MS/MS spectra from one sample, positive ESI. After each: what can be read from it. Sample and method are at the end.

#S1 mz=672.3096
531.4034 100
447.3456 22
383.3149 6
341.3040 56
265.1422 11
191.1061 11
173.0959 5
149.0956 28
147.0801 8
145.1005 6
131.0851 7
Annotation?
Low-mass fragments fit 145.1005 C11H13+, 131.0851 C10H11+. No confident formula. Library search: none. Eluted at 27.5 min.

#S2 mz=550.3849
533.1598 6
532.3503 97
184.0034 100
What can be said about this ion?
Ion formula probably C28H57NO7P+. Eluted at 22.8 min.

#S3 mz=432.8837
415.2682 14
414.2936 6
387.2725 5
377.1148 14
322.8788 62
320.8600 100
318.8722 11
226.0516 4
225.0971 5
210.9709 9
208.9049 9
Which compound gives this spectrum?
Reads as inorganic or metal-containing ion. A better scan would help confirm this. Eluted at 17.5 min.

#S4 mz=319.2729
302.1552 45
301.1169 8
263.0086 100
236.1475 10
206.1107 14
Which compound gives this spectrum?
Ion formula probably C20H35N2O+. Another ion of the same compound would help confirm this. Eluted at 13.4 min.

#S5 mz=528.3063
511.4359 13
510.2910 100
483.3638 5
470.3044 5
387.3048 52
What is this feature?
Composition C27H47NO7P+; not identified further. A better scan would help confirm this. Eluted at 17.4 min.

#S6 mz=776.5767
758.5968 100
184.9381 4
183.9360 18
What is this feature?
Ion formula probably C42H83NO9P+. Some main peaks are unassigned, so the spectrum may be mixed. Eluted at 38.7 min.

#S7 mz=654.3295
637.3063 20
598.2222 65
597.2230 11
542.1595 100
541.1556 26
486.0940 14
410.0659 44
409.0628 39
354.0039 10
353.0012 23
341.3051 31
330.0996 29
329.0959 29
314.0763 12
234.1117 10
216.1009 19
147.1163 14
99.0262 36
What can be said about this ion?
Neutral losses: NH3 to 637.3063. Low-mass fragments fit 147.1163 C11H15+. No confident formula. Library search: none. Eluted at 27.2 min.

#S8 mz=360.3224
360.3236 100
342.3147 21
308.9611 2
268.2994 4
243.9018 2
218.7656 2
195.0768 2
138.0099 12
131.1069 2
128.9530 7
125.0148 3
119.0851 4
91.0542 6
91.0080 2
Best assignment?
Composition C22H43NNaO+; not identified further. Another ion of the same compound would help confirm this. Eluted at 36.7 min.

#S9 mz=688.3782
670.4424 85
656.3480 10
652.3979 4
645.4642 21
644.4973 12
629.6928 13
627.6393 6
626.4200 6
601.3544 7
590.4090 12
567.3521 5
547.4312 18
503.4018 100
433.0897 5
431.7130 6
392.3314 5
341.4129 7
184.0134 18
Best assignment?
Composition C34H59NO11P+; not identified further. A better scan would help confirm this. Eluted at 21.6 min.

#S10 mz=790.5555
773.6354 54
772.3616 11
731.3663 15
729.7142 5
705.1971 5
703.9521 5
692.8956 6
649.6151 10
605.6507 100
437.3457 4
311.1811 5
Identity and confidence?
Ion formula probably C42H81NO10P+. Some main peaks are unassigned, so the spectrum may be mixed. Eluted at 15.9 min.

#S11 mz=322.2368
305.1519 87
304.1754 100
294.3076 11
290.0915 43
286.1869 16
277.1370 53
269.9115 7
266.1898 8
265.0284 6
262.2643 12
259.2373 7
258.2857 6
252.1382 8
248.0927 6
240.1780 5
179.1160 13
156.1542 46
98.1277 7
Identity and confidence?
Ion formula probably C19H32NO3+. Some main peaks are unassigned, so the spectrum may be mixed. Eluted at 10.0 min.

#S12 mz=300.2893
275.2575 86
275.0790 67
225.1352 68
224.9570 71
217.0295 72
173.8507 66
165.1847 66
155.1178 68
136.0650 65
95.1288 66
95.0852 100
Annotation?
Ion formula probably C18H38NO2+. Eluted at 27.8 min.

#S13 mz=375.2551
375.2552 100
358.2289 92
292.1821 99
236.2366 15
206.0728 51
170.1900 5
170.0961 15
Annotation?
Neutral losses: NH3 to 358.2289. Low-mass fragments fit 170.0961 C12H12N+. Candidate ion formulas, none certain: C23H36ClN2+ (score 0.13, explains 94%). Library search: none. Eluted at 27.3 min.

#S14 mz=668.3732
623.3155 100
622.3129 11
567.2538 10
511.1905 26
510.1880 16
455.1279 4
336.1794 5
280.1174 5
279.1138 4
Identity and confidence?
Neutral losses: C2H7N to 623.3155. Candidate ion formulas, none certain: C31H59NO12P+ (score 0.50, explains 84%); C36H55NNaO9+ (score 0.15, explains 84%). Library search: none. Eluted at 36.3 min.

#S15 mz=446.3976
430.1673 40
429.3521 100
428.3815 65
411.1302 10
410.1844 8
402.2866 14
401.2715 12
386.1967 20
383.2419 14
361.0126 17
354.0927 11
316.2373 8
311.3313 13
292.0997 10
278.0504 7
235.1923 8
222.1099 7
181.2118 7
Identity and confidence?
Ion formula probably C29H52NO2+. Eluted at 34.5 min.

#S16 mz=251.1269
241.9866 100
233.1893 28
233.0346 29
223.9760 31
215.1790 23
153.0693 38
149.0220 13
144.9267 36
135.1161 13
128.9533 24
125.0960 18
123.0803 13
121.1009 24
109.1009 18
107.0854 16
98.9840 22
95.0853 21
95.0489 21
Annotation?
Ion formula probably C14H19O4+. Eluted at 10.0 min.

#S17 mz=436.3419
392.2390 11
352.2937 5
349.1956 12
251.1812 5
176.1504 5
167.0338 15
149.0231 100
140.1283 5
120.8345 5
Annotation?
Likely formula C26H42O4 ([M+NH4]+, ion C26H46NO4+). Likely class: Benzene and substituted derivatives. Eluted at 31.8 min.
Chance of each structure for C26H42O4 [M+NH4]+: 2-octadecoxycarbonylbenzoic acid, CCCCCCCCCCCCCCCCCCOC(=O)c1ccccc1C(=O)O 0.07 | Dinonyl phthalate, CCCCCCCCCOC(=O)c1ccccc1C(=O)OCCCCCCCCC 0.05 | Di(2,6-dimethyl-4-heptyl) phthalate, CC(C)CC(CC(C)C)OC(=O)c1ccccc1C(=O)OC(CC(C)C)CC(C)C 0.04 | something else 0.84
Peak formulas, by exact mass: 167.0338: C8H7O4+ | 149.0231: C8H5O3+

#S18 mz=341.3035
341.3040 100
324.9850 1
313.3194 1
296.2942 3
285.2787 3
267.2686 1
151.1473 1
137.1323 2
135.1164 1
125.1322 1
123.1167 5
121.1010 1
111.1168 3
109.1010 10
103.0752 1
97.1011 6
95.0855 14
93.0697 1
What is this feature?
Likely the lipid MG 18:0 (C21H42O4, [M+H-H2O]+). Eluted at 19.8 min.
Peak formulas, by exact mass: 341.3040: C21H41O3+ precursor | 285.2787: C18H37O2+ (C3H4O lost) | 267.2686: C18H35O+ (C3H6O2 lost) | 151.1473: C11H19+ | 137.1323: C10H17+ | 135.1164: C10H15+ | 125.1322: C9H17+ | 123.1167: C9H15+ | 121.1010: C9H13+ | 111.1168: C8H15+ | 109.1010: C8H13+ | 103.0752: C5H11O2+ | 97.1011: C7H13+ | 95.0855: C7H11+ | 93.0697: C7H9+

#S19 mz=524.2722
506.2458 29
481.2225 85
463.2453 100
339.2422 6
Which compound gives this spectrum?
Ion formula probably C29H38N3O6+. A better scan would help confirm this. Eluted at 16.4 min.
Peak formulas, by exact mass: 481.2225: C26H31N3O6+• | 339.2422: C22H31N2O+

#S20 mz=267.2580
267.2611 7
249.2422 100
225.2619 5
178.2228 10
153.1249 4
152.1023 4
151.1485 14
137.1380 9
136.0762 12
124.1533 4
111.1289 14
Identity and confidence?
No confident formula. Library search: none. Eluted at 24.2 min.

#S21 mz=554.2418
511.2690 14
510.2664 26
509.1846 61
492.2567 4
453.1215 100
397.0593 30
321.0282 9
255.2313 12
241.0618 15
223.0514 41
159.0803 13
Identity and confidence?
Neutral losses: C2H7N to 509.1846. Candidate ion formulas, none certain: C27H42NO7P2+ (score 0.13, explains 86%). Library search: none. Eluted at 19.9 min.

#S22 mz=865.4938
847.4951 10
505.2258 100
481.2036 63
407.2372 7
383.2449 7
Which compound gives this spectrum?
Ion formula probably C48H75NaO10P+. A better scan would help confirm this. Eluted at 36.1 min.

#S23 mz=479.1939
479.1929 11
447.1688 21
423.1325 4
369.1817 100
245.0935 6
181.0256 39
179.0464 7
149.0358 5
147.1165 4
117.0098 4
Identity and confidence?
Neutral losses: CH4O to 447.1688. Candidate ion formulas, none certain: C21H37O8P2+ (score 0.22, explains 100%). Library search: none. Eluted at 11.9 min.

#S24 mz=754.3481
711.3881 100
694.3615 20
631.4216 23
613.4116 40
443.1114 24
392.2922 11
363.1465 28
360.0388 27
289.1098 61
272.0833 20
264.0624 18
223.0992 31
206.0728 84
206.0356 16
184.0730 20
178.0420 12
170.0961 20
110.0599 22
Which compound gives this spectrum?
Low-mass fragments fit 170.0961 C12H12N+, 110.0599 C6H8NO+. No confident formula. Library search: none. Eluted at 32.4 min.

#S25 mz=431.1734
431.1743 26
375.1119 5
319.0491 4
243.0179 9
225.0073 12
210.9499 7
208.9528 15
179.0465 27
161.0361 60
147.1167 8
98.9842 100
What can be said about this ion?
Ion formula probably C20H33O6P2+. Eluted at 26.9 min.

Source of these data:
Source: Mus musculus
Acquired on: LTQ Orbitrap Velos
Method: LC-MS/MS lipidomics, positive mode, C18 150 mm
Extract: MPLEx chloroform/methanol, lipid phase
Treatment: mock (PBS)
Time: 1 days
Material: brain cortex
Strain: C57BL/6J
Study: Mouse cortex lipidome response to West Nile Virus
Tags: omics, lipidomics, WNV
Repository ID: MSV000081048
